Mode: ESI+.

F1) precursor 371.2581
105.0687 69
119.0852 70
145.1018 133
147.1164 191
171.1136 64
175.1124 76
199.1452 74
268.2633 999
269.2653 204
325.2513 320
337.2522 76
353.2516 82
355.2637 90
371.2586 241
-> Composition C24H35O3+; not identified further. A better scan would help confirm this. Much of the strong signal is not assigned to this ion. Eluted at 5.7 min.

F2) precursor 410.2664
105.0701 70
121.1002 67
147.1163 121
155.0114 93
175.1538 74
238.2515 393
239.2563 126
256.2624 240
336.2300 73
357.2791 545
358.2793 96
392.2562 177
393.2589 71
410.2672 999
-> Tentative composition C19H41NO6P+. Eluted at 5.9 min.
Peak formulas, by exact mass: 105.0701 C8H9+; 121.1002 C9H13+; 147.1163 C11H15+; 238.2515 C16H32N+; 256.2624 C16H34NO+; 336.2300 C16H35NO4P+ (loss of C3H6O2); 392.2562 C19H39NO5P+ (loss of H2O); 410.2672 precursor

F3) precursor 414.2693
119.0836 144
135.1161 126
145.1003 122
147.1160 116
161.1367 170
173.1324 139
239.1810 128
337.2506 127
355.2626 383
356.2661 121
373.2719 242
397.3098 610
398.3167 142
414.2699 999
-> Composition C24H38NaO4+; not identified further. What was isolated is the M+1 isotope of that ion. Eluted at 6.1 min.

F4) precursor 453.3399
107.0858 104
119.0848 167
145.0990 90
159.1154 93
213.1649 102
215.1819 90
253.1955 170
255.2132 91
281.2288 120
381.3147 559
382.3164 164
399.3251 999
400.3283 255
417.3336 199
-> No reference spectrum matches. Tentative formulas, best first: C27H49O3S+ (score 0.70, explains 64%). If C27H49O3S+: fragment formulas: 417.3336 C27H45O3+, 399.3251 C27H43O2+, 381.3147 C27H41O+, 281.2288 C18H33S+, 255.2132 C16H31S+, 215.1819 C13H27S+, 213.1649 C16H21+, 119.0848 C9H11+, 107.0858 C8H11+. Eluted at 5.2 min.

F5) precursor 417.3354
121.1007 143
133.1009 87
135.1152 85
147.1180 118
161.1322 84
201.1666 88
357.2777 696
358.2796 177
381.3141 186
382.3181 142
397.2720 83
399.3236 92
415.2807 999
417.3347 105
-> Composition C27H45O3+; not identified further. A better scan would help confirm this. Eluted at 5.5 min.

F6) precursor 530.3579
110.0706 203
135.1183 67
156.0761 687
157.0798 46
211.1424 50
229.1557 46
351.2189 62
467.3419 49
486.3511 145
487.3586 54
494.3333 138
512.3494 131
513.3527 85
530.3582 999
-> [M+H]+ of C30H47N3O5; probably His-DCA, CC(CCC(=O)NC(Cc1cnc[nH]1)C(=O)O)C1CCC2C3CCC4CC(O)CCC4(C)C3CC(O)C12C or a near isomer. Likely class: Steroids and steroid derivatives. Eluted at 4.8 min.
Peak formulas, by exact mass: 110.0706 C5H8N3+; 156.0761 C6H10N3O2+; 229.1557 C11H21N2O3+; 512.3494 C30H46N3O4+ (loss of H2O); 513.3527 C30H47N3O4+•; 530.3582 precursor

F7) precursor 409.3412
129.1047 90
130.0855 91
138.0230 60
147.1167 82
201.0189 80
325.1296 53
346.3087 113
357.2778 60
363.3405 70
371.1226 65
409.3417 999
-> Likely the lipid FA 18:2 amide of lysine (C24H44N2O3, [M+H]+). Eluted at 6.3 min.

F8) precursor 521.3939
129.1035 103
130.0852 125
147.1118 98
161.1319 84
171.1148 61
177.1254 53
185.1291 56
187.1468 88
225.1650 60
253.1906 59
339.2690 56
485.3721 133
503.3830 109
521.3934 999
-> [M+H]+ of C30H52N2O5; a weak lead is Lys-CDCA, CC(CCC(=O)NC(CCCCN)C(=O)O)C1CCC2C3C(O)CC4CC(O)CCC4(C)C3CCC12C or something close to it. Likely class: Steroids and steroid derivatives. Eluted at 4.8 min.
Peak formulas, by exact mass: 130.0852 C6H12NO2+; 147.1118 C6H15N2O2+; 161.1319 C12H17+; 185.1291 C9H17N2O2+; 187.1468 C14H19+; 225.1650 C17H21+; 253.1906 C14H25N2O2+; 485.3721 C30H49N2O3+ (loss of 2 H2O); 503.3830 C30H51N2O4+ (loss of H2O); 521.3934 precursor
Candidates for C30H52N2O5 [M+H]+, with the chance of each: Lys-CDCA, CC(CCC(=O)NC(CCCCN)C(=O)O)C1CCC2C3C(O)CC4CC(O)CCC4(C)C3CCC12C, p=0.09; CC(CCC(=O)NCCCCC(N)C(=O)O)C1CCC2C3C(O)CC4CC(O)CCC4(C)C3CCC12C (in silico), p=0.05; CC(CCC(=O)NCCCCCC(=O)NO)C1CCC2C3C(O)CC4CC(O)CCC4(C)C3CCC12C, p=0.05; CC(CCC(=O)NCCCCC(N)C(=O)O)C1CCC2C3CCC4CC(O)CCC4(C)C3CC(O)C12C, p=0.05; none of these, p=0.76

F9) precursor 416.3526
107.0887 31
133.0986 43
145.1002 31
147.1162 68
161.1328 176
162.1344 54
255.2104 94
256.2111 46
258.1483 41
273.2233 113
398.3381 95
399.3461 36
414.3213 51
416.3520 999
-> Composition C27H46NO2+; not identified further. A better scan would help confirm this. Eluted at 5.1 min.

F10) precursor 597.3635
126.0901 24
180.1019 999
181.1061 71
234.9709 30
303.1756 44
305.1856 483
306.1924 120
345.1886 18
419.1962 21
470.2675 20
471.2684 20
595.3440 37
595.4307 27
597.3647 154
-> Likely Stercobilinogen, CCC1C(=O)NC(Cc2[nH]c(Cc3[nH]c(CC4NC(=O)C(C)C4CC)c(C)c3CCC(=O)O)c(CCC(=O)O)c2C)C1C (C33H48N4O6, [M+H]+). Likely class: Tetrapyrroles and derivatives. Eluted at 5.4 min.
Peak formulas, by exact mass: 180.1019 C10H14NO2+; 303.1756 C22H23O+; 305.1856 C17H25N2O3+; 306.1924 C14H28NO6+; 597.3647 precursor
Candidates for C33H48N4O6 [M+H]+, with the chance of each: Stercobilinogen, CCC1C(=O)NC(Cc2[nH]c(Cc3[nH]c(CC4NC(=O)C(C)C4CC)c(C)c3CCC(=O)O)c(CCC(=O)O)c2C)C1C, p=0.72; none of these, p=0.28

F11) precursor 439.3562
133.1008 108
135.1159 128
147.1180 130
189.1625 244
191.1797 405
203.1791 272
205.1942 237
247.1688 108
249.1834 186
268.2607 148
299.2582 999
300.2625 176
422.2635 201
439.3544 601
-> Composition C30H47O2+; not identified further. Eluted at 6.1 min.
Peak formulas, by exact mass: 133.1008 C10H13+; 135.1159 C10H15+; 189.1625 C14H21+; 191.1797 C14H23+; 203.1791 C15H23+; 205.1942 C15H25+; 247.1688 C16H23O2+; 249.1834 C16H25O2+; 439.3544 precursor
Candidates, with the chance of each: Oleanolic acid, CC1(C)CCC2(C(=O)O)CCC3(C)C(=CCC4C5(C)CCC(O)C(C)(C)C5CCC43C)C2C1 as [M+H-H2O]+, p=0.10; CC1(C)CCC2(C(=O)O)CCC3(C)C(=CCC4C5(C)CC=CC(C)(C)C5CCC43C)C2C1 as [M+H]+, p=0.07; Ursolic acid, CC1CCC2(C(=O)O)CCC3(C)C(=CCC4C5(C)CCC(O)C(C)(C)C5CCC43C)C2C1C as [M+H-H2O]+, p=0.06; Ursolic acid (Malol), CC1CC(C(=O)O)C2CCC3(C)C(=CCC4C5(C)CCC(O)C(C)(C)C5CCC43C)C2C1C as [M+H-H2O]+, p=0.04; Dulcioic acid, CC1C(C(=O)O)CCC2(C)CCC3(C)C(=CCC4C5(C)CCC(O)C(C)(C)C5CCC43C)C12 as [M+H-H2O]+, p=0.03; none of these, p=0.70

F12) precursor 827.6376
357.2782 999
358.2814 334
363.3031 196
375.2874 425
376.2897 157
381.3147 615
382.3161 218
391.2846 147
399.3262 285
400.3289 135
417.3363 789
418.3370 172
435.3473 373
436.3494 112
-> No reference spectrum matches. No formula scored well. Eluted at 5.6 min.

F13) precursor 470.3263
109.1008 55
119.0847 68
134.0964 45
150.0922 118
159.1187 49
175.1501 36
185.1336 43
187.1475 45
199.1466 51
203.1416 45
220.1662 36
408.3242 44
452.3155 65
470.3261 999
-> Tentative composition C29H44NO4+. Eluted at 5.0 min.
Peak formulas, by exact mass: 109.1008 C8H13+; 119.0847 C9H11+; 134.0964 C9H12N+; 150.0922 C9H12NO+; 187.1475 C14H19+; 408.3242 C28H42NO+ (loss of CH2O3); 452.3155 C29H42NO3+ (loss of H2O); 470.3261 precursor

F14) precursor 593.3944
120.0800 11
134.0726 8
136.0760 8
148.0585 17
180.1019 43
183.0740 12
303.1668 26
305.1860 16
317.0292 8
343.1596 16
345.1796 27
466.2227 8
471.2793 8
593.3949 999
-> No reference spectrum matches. No formula scored well. Fragments with one fitting formula: 136.0760 C8H10NO+, 120.0800 C8H10N+. Possible markers: 136.0760 (tyrosine immonium), 120.0800 (phenylalanine immonium). Eluted at 5.1 min.

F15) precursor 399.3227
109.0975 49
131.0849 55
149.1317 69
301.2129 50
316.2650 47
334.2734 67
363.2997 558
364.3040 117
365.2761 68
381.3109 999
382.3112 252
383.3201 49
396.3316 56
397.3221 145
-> Likely formula C22H42N2O4 ([M+H]+, ion C22H43N2O4+). Eluted at 4.8 min.
Peak formulas, by exact mass: 131.0849 C10H11+; 149.1317 C11H17+; 301.2129 C15H29N2O4+ (loss of C7H14); 316.2650 C21H34NO+ (loss of CH9NO3); 334.2734 C21H36NO2+ (loss of CH7NO2); 363.2997 C22H39N2O2+ (loss of 2 H2O); 381.3109 C22H41N2O3+ (loss of H2O)

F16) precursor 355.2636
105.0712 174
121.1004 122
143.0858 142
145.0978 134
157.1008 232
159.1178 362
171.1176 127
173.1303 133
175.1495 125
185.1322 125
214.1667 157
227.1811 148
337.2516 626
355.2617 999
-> Composition C24H35O2+; not identified further. Eluted at 6.1 min.

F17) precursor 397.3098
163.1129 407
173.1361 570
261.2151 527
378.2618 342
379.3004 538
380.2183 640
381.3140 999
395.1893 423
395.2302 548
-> Tentative composition C27H41O2+. Much of the strong signal is not assigned to this ion. Eluted at 4.9 min.

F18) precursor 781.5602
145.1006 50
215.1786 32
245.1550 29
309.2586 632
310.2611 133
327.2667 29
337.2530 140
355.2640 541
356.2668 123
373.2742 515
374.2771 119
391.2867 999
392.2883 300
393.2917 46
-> Composition C48H77O8+; not identified further. Likely class: Steroids and steroid derivatives. Eluted at 5.6 min.
Peak formulas, by exact mass: 145.1006 C11H13+; 309.2586 C23H33+; 337.2530 C24H33O+; 355.2640 C24H35O2+; 373.2742 C24H37O3+

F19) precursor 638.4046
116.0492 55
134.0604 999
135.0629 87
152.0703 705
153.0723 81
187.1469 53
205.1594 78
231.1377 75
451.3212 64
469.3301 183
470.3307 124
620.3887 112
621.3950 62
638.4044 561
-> [M+H]+ of C38H55NO7; a weak lead is CNc1ccccc1C(=O)OC1CC2(C)C(O)CC3(C)C(C(=O)CC4C5(C)CCC(O)C(C)(CO)C5CCC43C)C2CC1(C)C=O or something close to it. Likely class: Prenol lipids. Eluted at 6.4 min.
Peak formulas, by exact mass: 116.0492 C8H6N+; 134.0604 C8H8NO+; 152.0703 C8H10NO2+; 187.1469 C14H19+; 205.1594 C14H21O+; 231.1377 C15H19O2+; 451.3212 C30H43O3+; 469.3301 C30H45O4+; 638.4044 precursor
Candidates for C38H55NO7 [M+H]+, with the chance of each: CNc1ccccc1C(=O)OC1CC2(C)C(O)CC3(C)C(C(=O)CC4C5(C)CCC(O)C(C)(CO)C5CCC43C)C2CC1(C)C=O, p=0.25; CNc1ccccc1C(=O)OC1CC2(C)C(O)CC3(C)C4(C)CCC5C(C)(CO)C(O)CCC5(C)C4CC4OC43C2CC1(C)C=O, p=0.18; none of these, p=0.57

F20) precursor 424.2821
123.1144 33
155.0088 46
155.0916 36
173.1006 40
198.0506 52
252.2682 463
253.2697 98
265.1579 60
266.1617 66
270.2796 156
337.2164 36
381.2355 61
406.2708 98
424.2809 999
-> Tentative composition C20H43NO6P+. A better scan would help confirm this. Eluted at 6.3 min.
Peak formulas, by exact mass: 252.2682 C17H34N+; 270.2796 C17H36NO+; 406.2708 C20H41NO5P+ (loss of H2O); 424.2809 precursor

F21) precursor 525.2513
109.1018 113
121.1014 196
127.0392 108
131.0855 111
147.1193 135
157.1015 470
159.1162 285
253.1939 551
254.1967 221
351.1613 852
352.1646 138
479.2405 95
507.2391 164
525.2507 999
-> Likely formula C27H40O8S ([M+H]+, ion C27H41O8S+). Eluted at 5.4 min.
Peak formulas, by exact mass: 109.1018 C8H13+; 121.1014 C9H13+; 127.0392 C6H7O3+; 131.0855 C10H11+; 147.1193 C8H19S+; 157.1015 C12H13+; 159.1162 C12H15+; 253.1939 C19H25+; 351.1613 C19H27O4S+; 507.2391 C27H39O7S+ (loss of H2O); 525.2507 precursor
Candidates for C27H40O8S [M+H]+, with the chance of each: CC1C2C(CC3C4CC=C5CC(OS(=O)(=O)O)CCC5(C)C4CCC32C)OC12CCC(C(=O)O)CO2 (in silico), p=0.11; CC1C2C(CC3C4CC=C5CC(OS(=O)(=O)O)CCC5(C)C4CCC32C)OC12CCC(C)(C(=O)O)O2 (in silico), p=0.03; none of these, p=0.86

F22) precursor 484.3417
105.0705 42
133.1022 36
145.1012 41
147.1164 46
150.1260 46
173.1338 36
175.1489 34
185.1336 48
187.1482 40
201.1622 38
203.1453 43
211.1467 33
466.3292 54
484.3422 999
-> Tentative composition C30H46NO4+. Eluted at 4.9 min.

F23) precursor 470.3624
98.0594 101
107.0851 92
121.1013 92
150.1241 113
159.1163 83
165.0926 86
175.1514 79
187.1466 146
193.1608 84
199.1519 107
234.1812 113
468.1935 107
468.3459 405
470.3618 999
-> Tentative composition C30H48NO3+. Eluted at 5.4 min.

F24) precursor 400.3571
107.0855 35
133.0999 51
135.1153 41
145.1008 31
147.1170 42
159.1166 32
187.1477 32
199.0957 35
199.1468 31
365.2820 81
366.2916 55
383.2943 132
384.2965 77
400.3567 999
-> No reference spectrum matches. No formula scored well. Fragments with one fitting formula: 159.1166 C12H15+, 147.1170 C11H15+, 145.1008 C11H13+, 107.0855 C8H11+. Eluted at 5.0 min.

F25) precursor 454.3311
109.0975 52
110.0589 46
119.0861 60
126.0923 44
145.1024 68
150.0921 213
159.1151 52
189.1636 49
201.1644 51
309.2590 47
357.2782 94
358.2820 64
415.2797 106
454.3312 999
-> Tentative composition C29H44NO3+. Eluted at 6.1 min.

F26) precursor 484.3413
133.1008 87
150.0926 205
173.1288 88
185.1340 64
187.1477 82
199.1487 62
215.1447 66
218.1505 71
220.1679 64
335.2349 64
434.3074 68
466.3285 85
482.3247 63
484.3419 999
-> Tentative composition C30H46NO4+. Eluted at 6.3 min.

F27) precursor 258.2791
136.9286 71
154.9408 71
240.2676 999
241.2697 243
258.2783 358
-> Likely formula C16H35NO ([M+H]+, ion C16H36NO+). Eluted at 6.2 min.
Peak formulas, by exact mass: 240.2676 C16H34N+ (loss of H2O); 258.2783 precursor
Candidates for C16H35NO [M+H]+, with the chance of each: 16-aminohexadecan-1-ol, NCCCCCCCCCCCCCCCCO, p=0.23; 1-aminohexadecan-2-ol, CCCCCCCCCCCCCCC(O)CN, p=0.06; none of these, p=0.71

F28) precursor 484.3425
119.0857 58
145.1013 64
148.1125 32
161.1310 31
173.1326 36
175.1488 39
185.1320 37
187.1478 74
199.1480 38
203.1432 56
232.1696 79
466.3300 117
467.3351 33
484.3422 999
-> Tentative composition C30H46NO4+. Eluted at 5.5 min.
Peak formulas, by exact mass: 119.0857 C9H11+; 145.1013 C11H13+; 148.1125 C10H14N+; 173.1326 C13H17+; 175.1488 C13H19+; 185.1320 C14H17+; 187.1478 C14H19+; 199.1480 C15H19+; 203.1432 C14H19O+; 232.1696 C15H22NO+; 466.3300 C30H44NO3+ (loss of H2O); 484.3422 precursor

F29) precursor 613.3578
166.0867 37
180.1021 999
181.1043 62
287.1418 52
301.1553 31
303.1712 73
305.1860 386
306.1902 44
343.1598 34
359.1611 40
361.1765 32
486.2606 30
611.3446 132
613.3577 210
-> Tentative composition C33H49N4O7+. Eluted at 4.7 min.
Peak formulas, by exact mass: 180.1021 C10H14NO2+; 287.1418 C21H19O+; 303.1712 C17H23N2O3+; 305.1860 C17H25N2O3+; 359.1611 C19H23N2O5+; 613.3577 precursor

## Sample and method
Organism or sample type: Homo sapiens
Acquired on: maXis
Study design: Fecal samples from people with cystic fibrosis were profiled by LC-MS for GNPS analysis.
Material: feces
Clinical group: cystic fibrosis
Dataset: CF Fecal study
Keywords: cystic fibrosis, fecal
